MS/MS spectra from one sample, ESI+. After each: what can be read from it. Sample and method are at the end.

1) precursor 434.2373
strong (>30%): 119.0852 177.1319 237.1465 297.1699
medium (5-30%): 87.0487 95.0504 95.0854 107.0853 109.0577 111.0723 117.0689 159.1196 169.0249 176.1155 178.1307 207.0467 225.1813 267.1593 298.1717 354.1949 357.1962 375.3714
Best ion formula, uncertain: C20H36NO9+. A better scan would help confirm this. Retention time: 283 s.

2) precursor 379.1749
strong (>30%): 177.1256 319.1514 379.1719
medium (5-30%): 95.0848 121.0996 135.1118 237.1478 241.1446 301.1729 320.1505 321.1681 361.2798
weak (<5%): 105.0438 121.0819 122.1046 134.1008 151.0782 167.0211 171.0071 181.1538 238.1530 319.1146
C18H28NaO7+; most likely C18H28O7 as [M+Na]+. No structure assigned. A better scan would help confirm this. Confidence 0.92. Retention time: 284 s.
Assigned peaks: 95.0848 C7H11+; 177.1256 C10H18NaO+; 237.1478 C14H21O3+; 319.1146 C15H20NaO6+ (C3H8O lost); 319.1514 C16H24NaO5+ (C2H4O2 lost); 379.1719 precursor

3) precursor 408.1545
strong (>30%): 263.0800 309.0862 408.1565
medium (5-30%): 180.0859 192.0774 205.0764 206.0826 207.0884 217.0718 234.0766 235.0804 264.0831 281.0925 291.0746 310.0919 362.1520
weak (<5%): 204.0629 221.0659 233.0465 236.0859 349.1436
C22H22N3O5+; most likely C22H21N3O5 as [M+H]+. No structure assigned. Confidence 0.82. Retention time: 285 s.
Assigned peaks: 180.0859 C6H14NO5+; 205.0764 C14H9N2+; 206.0826 C14H10N2+•; 234.0766 C12H12NO4+; 263.0800 C16H11N2O2+; 281.0925 C16H13N2O3+; 291.0746 C17H11N2O3+; 309.0862 C17H13N2O4+ (C5H9NO lost); 408.1565 precursor
Ranked candidates for C22H21N3O5 [M+H]+: CC(C)C(NC(=O)c1cc2c([nH]c3ccccc32)c(-c2ccc(CO)o2)n1)C(=O)O (in silico) 0.21; none of these 0.79

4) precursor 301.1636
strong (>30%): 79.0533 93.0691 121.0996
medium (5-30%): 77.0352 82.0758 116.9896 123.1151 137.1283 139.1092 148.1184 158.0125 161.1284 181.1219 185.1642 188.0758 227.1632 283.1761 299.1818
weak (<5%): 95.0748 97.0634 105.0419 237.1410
Best ion formula, uncertain: C15H25O6+. A better scan would help confirm this. Much of the strong signal is not assigned to this ion. Retention time: 285 s.

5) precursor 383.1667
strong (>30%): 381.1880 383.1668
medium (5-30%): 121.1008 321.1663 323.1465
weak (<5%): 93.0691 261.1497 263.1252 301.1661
C17H28NaO8+; most likely C17H28O8 as [M+Na]+. No structure assigned. Retention time: 286 s.

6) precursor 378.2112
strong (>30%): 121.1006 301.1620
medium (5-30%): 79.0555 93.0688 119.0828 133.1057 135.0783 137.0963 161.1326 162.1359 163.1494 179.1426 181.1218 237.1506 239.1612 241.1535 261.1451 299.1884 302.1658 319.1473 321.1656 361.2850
Best ion formula, uncertain: C17H32NO8+. A better scan would help confirm this. Confidence 0.78. Retention time: 287 s.
Assigned peaks: 93.0688 C7H9+; 121.1006 C9H13+; 137.0963 C9H13O+; 161.1326 C12H17+; 179.1426 C12H19O+; 181.1218 C11H17O2+; 301.1620 C15H25O6+ (C2H7NO2 lost)

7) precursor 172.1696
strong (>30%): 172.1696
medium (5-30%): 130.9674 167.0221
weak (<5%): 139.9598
The ion is C10H22NO+. Retention time: 287 s.

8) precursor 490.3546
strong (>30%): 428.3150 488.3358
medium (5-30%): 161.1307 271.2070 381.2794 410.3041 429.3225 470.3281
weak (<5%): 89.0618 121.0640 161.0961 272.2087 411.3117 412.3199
C29H48NO5+; most likely C29H47NO5 as [M+H]+. No structure assigned. Retention time: 288 s.

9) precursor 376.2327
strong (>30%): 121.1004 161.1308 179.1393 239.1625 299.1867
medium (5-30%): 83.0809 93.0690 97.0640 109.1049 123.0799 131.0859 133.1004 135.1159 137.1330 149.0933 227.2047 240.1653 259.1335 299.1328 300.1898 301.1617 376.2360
The ion is C18H34NO7+. A better scan would help confirm this. Retention time: 288 s.

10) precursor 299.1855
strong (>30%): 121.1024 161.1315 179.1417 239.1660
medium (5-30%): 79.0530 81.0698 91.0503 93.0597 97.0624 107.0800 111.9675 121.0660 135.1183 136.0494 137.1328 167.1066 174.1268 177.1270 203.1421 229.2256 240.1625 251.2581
Best ion formula, uncertain: C16H27O5+. A better scan would help confirm this. Retention time: 289 s.

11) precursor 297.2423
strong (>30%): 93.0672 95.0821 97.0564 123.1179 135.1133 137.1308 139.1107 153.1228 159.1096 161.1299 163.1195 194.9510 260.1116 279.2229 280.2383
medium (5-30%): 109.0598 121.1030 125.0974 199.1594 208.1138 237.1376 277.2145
The ion is C18H33O3+. Much of the strong signal is not assigned to this ion. Retention time: 295 s.

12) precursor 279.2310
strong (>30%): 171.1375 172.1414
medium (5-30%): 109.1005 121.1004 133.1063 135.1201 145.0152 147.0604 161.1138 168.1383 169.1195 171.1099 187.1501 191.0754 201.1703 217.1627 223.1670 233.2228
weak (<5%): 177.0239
Best ion formula, uncertain: C18H31O2+. Confidence 0.64. Retention time: 296 s.
Assigned peaks: 109.1005 C8H13+; 121.1004 C9H13+; 171.1375 C10H19O2+
Ranked candidates for C18H30O2 [M+H]+: 8-(2-octa-2,7-dienoxyethoxy)octa-1,6-diene, C=CCCCC=CCOCCOCC=CCCCC=C 0.05; CC(C)CC=CCC(C)C(=O)OC1(C)CC2CCC1C2 0.04; none of these 0.91

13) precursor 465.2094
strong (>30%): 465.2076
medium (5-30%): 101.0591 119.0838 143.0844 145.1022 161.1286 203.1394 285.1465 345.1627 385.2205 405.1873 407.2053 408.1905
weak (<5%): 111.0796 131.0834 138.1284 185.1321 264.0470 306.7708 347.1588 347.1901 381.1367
Best ion formula, uncertain: C22H34NaO9+. Retention time: 296 s.

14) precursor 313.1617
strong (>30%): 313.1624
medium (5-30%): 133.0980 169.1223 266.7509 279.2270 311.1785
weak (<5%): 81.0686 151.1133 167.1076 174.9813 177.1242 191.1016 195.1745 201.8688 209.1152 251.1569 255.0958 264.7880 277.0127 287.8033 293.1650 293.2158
Best ion formula, uncertain: C14H26NaO6+. A better scan would help confirm this. Retention time: 297 s.

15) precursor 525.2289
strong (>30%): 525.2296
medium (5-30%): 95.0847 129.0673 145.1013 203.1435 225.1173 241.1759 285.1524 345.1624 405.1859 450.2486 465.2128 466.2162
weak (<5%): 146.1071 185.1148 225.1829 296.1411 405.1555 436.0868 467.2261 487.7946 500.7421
Best ion formula, uncertain: C24H38NaO11+. A better scan would help confirm this. Confidence 0.79. Retention time: 298 s.
Assigned peaks: 95.0847 C7H11+; 145.1013 C11H13+; 185.1148 C8H18NaO3+; 203.1435 C14H19O+; 225.1829 C12H26NaO2+; 241.1759 C12H26NaO3+; 285.1524 C11H25O8+; 405.1555 C21H25O8+; 405.1859 C20H30NaO7+; 465.2128 C24H33O9+ (H5NaO2 lost); 525.2296 precursor

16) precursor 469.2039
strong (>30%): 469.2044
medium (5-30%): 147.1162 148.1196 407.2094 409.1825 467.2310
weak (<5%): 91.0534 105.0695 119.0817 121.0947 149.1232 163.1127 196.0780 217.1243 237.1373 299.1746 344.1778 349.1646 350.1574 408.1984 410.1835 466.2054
Best ion formula, uncertain: C21H34NaO10+. A better scan would help confirm this. Retention time: 299 s.

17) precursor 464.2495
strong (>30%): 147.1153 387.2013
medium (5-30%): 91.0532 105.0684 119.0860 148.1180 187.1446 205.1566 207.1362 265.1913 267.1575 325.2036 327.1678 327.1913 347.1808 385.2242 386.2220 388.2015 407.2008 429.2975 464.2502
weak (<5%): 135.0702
Best ion formula, uncertain: C21H38NO10+. A better scan would help confirm this. Retention time: 301 s.

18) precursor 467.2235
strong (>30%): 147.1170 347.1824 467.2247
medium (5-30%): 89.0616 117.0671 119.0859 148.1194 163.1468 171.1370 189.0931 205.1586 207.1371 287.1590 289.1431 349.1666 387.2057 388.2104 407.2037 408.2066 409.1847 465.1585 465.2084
Best ion formula, uncertain: C22H36NaO9+. A better scan would help confirm this. Confidence 0.64. Retention time: 302 s.
Assigned peaks: 119.0859 C9H11+; 147.1170 C11H15+; 163.1468 C12H19+; 171.1370 C10H19O2+; 205.1586 C14H21O+; 207.1371 C13H19O2+; 388.2104 C19H32O8+•; 407.2037 C20H32NaO7+ (C2H4O2 lost); 467.2247 precursor

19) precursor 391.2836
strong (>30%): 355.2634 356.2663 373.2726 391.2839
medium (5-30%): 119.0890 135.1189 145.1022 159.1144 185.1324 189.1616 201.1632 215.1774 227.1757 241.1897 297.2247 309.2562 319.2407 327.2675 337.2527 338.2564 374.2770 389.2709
[M+H]+ of C24H38O4; a weak lead is 3a,7k-chenodeoxy-cholic-acid, CC(CCC(=O)O)C1CCC2C3C(=O)CC4CC(O)CCC4(C)C3CCC12C or something close to it. Class: Steroids and steroid derivatives. Confidence 0.64. Retention time: 304 s.
Assigned peaks: 185.1324 C14H17+; 201.1632 C15H21+; 309.2562 C23H33+ (CH6O4 lost); 319.2407 C24H31+ (H8O4 lost); 327.2675 C23H35O+ (CH2O2 + H2O lost); 337.2527 C24H33O+ (3 H2O lost); 355.2634 C24H35O2+ (2 H2O lost); 373.2726 C24H37O3+ (H2O lost); 391.2839 precursor
Ranked candidates: 3a,7k-chenodeoxy-cholic-acid, CC(CCC(=O)O)C1CCC2C3C(=O)CC4CC(O)CCC4(C)C3CCC12C as [M+H]+ 0.29; 3beta-Hydroxy-11-oxo-5beta-cholan-24-oic Acid, CC(CCC(=O)O)C1CCC2C3CCC4CC(O)CCC4(C)C3C(=O)CC12C as [M+H]+ 0.09; CC(CCC(=O)O)C1CCC2C3CC(=O)C4CC(O)CCC4(C)C3CCC12C as [M+H]+ 0.08; 6a,12a-Dihydroxylithocholic acid, CC(CCC(=O)O)C1CCC2C3CC(O)C4CC(O)CCC4(C)C3CC(O)C12C as [M+H-H2O]+ 0.05; CC(CCC(=O)O)C1CCC2C3CCC4CCCCC4(C)C3C(=O)C(O)C12C as [M+H]+ 0.03; none of these 0.46

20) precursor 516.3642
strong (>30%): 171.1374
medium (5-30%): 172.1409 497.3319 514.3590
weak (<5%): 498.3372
Candidate ion formulas, none certain: C26H50N3O7+ (55% of fragment height). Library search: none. Retention time: 305 s.

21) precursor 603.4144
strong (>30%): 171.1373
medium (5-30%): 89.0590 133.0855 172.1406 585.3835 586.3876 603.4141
Low-mass fragments fit 89.0590 C4H9O2+. Candidate ion formulas, none certain: C38H55N2O4+ (85% of fragment height). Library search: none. Retention time: 308 s.

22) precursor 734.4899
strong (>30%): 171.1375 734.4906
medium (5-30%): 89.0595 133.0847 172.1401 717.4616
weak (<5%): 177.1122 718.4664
Likely CCCCCCCC(=O)OCCOCCOCCOCCOCCOCCOCCOCCOCCOCCOCCOCCOCCO (C34H68O15, [M+NH4]+). Class: Fatty Acyls. Confidence 0.74. Retention time: 310 s.
Assigned peaks: 89.0595 C4H9O2+; 133.0847 C6H13O3+; 171.1375 C10H19O2+; 177.1122 C8H17O4+; 717.4616 C34H69O15+ (NH3 lost); 734.4906 precursor
Ranked candidates for C34H68O15 [M+NH4]+: CCCCCCCC(=O)OCCOCCOCCOCCOCCOCCOCCOCCOCCOCCOCCOCCOCCO 0.74; CCCCC(CC)C(=O)OCCOCCOCCOCCOCCOCCOCCOCCOCCOCCOCCOCCOCCO 0.04; none of these 0.22

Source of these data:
Organism or sample type: Homo sapiens
Mass spectrometer: maXis
Study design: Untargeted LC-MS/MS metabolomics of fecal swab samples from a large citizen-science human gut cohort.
Clinical group: unhealthy (not otherwise specified)
Material: feces
Extract: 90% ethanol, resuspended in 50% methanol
Dataset: AmericanGut3K dataset
